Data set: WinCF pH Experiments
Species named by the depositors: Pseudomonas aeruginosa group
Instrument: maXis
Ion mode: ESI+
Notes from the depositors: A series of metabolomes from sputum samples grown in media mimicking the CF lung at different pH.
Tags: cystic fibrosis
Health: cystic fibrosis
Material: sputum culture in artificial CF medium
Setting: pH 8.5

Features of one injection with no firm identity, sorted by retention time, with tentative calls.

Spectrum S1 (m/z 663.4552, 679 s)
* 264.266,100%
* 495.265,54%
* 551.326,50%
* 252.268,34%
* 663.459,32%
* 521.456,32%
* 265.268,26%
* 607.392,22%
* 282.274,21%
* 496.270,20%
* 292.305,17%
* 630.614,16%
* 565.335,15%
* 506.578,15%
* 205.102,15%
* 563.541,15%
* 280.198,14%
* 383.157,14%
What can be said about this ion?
Ion formula C42H64O4P+; adduct and structure open. This scan alone may not settle the call. Much of the strong signal is not assigned to this ion.

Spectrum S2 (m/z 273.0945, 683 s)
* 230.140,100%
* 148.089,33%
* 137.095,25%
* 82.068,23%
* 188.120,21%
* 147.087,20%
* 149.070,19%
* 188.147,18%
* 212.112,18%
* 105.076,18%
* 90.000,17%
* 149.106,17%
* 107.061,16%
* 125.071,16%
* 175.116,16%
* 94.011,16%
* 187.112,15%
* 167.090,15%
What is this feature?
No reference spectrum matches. Formula: undetermined. By mass alone: 149.106 C9H13N2+.

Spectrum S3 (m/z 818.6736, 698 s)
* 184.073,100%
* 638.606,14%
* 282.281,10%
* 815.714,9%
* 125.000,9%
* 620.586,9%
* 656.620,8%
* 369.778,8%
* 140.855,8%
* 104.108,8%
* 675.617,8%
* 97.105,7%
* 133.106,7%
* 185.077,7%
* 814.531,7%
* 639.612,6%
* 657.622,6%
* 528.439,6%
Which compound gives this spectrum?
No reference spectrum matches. Formula: undetermined. Neutral losses: C6H12O6 to 638.606. By mass alone: 104.108 C5H14NO+.

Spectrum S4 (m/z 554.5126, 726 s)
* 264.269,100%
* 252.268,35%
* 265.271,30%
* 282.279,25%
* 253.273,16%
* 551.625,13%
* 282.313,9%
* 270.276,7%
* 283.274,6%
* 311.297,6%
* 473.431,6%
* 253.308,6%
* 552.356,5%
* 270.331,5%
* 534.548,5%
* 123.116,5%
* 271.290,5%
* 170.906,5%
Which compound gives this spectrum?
Likely the lipid Cer 34:1;O3 (C34H67NO4, [M+H]+). Confidence 0.74.
Fragment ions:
  282.279 C18H36NO+
  264.269 C18H34N+
  252.268 C17H34N+
  123.116 C9H15+
